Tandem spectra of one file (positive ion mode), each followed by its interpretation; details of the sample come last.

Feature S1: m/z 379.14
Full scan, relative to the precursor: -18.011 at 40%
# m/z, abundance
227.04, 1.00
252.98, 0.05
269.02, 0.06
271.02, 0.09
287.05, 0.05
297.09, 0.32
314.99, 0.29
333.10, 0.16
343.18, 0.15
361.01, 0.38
Best ion formula, uncertain: C19H23O8+. This spectrum alone may not be enough to confirm it. RT 1986 s. Energy setting: 35.

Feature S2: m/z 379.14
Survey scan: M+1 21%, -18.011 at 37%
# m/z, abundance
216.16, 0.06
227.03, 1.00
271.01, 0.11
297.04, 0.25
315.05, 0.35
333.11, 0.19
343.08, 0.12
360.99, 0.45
Best ion formula, uncertain: C19H23O8+. This spectrum alone may not be enough to confirm it. RT 1991 s. Energy setting: 35.

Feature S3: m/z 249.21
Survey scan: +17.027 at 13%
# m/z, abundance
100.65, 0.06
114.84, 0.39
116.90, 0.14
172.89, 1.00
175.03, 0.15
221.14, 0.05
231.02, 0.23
Best ion formula, uncertain: C13H29O4+. This spectrum alone may not be enough to confirm it. RT 1992 s. Energy setting: 35.

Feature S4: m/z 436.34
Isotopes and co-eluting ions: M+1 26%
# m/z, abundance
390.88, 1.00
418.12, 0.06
Best ion formula, uncertain: C26H46NO4+. This spectrum alone may not be enough to confirm it. RT 1998 s. Energy setting: 35.

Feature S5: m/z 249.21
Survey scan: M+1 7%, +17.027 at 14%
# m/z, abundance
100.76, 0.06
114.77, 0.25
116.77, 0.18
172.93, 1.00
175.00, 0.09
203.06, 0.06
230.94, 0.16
Best ion formula, uncertain: C13H29O4+. This spectrum alone may not be enough to confirm it. RT 2001 s. Energy setting: 35.

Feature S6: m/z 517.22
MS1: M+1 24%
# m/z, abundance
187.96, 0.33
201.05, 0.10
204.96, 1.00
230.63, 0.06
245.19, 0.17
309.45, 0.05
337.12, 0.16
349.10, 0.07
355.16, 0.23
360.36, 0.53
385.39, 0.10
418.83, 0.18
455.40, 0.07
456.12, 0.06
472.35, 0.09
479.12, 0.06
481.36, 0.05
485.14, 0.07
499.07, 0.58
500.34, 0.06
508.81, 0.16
Best ion formula, uncertain: C26H33N2O9+. This spectrum alone may not be enough to confirm it. RT 2024 s. Energy setting: 35.

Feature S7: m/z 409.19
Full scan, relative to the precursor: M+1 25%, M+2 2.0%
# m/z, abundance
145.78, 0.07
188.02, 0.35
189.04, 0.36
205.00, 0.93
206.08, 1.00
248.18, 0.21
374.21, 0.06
Best ion formula, uncertain: C22H25N4O4+. This spectrum alone may not be enough to confirm it. RT 2044 s. Energy setting: 35.

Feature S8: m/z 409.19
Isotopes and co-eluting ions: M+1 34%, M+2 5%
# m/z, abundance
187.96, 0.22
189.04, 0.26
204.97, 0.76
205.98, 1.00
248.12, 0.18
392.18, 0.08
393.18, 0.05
Best ion formula, uncertain: C22H25N4O4+. This spectrum alone may not be enough to confirm it. RT 2048 s. Energy setting: 35.

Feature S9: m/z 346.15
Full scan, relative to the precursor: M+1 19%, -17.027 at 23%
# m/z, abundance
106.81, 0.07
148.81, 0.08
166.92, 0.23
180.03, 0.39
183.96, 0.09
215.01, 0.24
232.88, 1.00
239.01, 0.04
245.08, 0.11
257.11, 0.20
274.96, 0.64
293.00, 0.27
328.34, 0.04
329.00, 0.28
Best ion formula, uncertain: C15H24NO8+. This spectrum alone may not be enough to confirm it. RT 2088 s. Energy setting: 35.

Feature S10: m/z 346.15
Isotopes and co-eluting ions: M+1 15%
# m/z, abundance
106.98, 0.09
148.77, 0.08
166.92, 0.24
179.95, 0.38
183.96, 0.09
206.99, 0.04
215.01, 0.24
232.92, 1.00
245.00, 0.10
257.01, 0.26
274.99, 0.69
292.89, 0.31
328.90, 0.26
Best ion formula, uncertain: C15H24NO8+. This spectrum alone may not be enough to confirm it. RT 2091 s. Energy setting: 35.

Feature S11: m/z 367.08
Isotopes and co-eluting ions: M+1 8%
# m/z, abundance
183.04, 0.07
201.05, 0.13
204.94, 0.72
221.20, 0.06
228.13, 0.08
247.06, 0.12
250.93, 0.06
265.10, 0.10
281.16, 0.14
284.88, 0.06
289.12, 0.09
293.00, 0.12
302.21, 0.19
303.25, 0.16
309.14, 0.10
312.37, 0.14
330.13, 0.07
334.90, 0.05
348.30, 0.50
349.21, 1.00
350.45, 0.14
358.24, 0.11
Best ion formula, uncertain: C18H16NaO7+. This spectrum alone may not be enough to confirm it. RT 2097 s. Energy setting: 35.

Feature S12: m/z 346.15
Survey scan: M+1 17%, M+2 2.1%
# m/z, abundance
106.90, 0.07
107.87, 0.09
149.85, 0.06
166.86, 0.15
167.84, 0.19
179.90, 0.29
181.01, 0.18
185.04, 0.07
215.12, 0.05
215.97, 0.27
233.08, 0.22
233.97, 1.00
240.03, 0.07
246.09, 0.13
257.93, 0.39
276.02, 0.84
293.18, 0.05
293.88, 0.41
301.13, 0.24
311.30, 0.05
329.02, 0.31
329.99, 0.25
Best ion formula, uncertain: C15H24NO8+. This spectrum alone may not be enough to confirm it. RT 2097 s. Energy setting: 35.

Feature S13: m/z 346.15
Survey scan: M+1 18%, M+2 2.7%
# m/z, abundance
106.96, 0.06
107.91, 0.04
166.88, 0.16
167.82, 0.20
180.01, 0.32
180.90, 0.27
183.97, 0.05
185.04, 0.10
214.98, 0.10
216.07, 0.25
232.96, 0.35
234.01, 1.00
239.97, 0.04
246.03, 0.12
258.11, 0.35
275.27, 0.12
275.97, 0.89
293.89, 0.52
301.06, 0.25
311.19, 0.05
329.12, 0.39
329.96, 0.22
Best ion formula, uncertain: C15H24NO8+. This spectrum alone may not be enough to confirm it. RT 2100 s. Energy setting: 35.

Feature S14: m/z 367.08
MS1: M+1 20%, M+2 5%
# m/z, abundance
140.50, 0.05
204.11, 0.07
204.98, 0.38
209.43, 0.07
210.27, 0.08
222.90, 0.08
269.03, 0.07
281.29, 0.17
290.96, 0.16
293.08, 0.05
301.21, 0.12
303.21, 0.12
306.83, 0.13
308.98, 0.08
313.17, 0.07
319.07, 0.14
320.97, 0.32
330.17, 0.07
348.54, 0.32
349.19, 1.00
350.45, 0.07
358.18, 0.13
Best ion formula, uncertain: C18H16NaO7+. This spectrum alone may not be enough to confirm it. RT 2104 s. Energy setting: 35.

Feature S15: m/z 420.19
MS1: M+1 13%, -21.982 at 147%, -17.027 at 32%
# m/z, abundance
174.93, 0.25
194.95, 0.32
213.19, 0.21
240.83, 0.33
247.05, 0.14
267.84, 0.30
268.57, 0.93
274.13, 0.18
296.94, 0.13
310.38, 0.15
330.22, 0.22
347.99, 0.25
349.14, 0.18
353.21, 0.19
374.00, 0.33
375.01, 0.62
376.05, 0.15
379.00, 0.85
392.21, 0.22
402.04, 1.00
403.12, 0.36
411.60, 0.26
Best ion formula, uncertain: C18H30NO10+. This spectrum alone may not be enough to confirm it. RT 2112 s. Energy setting: 35.

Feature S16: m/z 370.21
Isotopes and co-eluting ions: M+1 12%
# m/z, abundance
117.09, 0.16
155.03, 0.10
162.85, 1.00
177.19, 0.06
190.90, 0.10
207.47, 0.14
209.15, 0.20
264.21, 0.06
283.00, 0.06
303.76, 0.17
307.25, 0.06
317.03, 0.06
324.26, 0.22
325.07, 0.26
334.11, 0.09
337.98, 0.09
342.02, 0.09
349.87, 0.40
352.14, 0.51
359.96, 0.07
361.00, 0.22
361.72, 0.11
Best ion formula, uncertain: C15H32NO9+. This spectrum alone may not be enough to confirm it. RT 2115 s. Energy setting: 35.

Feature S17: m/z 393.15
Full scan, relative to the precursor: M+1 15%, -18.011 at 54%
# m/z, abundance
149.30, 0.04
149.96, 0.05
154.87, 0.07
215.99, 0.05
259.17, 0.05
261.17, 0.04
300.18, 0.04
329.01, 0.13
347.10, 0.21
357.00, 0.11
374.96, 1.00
Best ion formula, uncertain: C20H25O8+. This spectrum alone may not be enough to confirm it. RT 2116 s. Energy setting: 35.

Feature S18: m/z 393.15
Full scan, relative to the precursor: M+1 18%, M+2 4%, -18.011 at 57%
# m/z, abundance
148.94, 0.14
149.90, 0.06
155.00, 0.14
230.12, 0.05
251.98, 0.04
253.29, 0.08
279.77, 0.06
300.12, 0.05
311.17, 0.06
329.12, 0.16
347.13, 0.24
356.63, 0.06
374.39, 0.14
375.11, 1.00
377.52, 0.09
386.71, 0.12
Best ion formula, uncertain: C20H25O8+. This spectrum alone may not be enough to confirm it. RT 2119 s. Energy setting: 35.

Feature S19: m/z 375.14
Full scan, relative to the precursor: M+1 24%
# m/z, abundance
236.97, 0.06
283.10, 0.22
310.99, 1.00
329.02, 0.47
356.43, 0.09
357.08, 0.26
Best ion formula, uncertain: C20H23O7+. This spectrum alone may not be enough to confirm it. RT 2122 s. Energy setting: 35.

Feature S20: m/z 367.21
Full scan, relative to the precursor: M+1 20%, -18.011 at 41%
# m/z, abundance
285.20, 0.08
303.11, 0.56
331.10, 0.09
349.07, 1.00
Best ion formula, uncertain: C20H31O6+. This spectrum alone may not be enough to confirm it. RT 2123 s. Energy setting: 35.

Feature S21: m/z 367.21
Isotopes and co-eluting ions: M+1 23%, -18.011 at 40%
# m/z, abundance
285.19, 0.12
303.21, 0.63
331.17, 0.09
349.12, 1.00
Best ion formula, uncertain: C20H31O6+. This spectrum alone may not be enough to confirm it. RT 2131 s. Energy setting: 35.

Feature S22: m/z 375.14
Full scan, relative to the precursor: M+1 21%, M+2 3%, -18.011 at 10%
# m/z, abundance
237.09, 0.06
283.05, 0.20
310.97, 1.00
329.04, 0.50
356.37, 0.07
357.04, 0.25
Best ion formula, uncertain: C20H23O7+. This spectrum alone may not be enough to confirm it. RT 2132 s. Energy setting: 35.

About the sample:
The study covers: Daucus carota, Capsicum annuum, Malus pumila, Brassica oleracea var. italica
Instrument: LTQ-FT (Thermo Fisher Scientific)
This injection: isolate: KDRI2022_SE62_KP014; organism: Cucurbita maxima; tissue: fruit
Title: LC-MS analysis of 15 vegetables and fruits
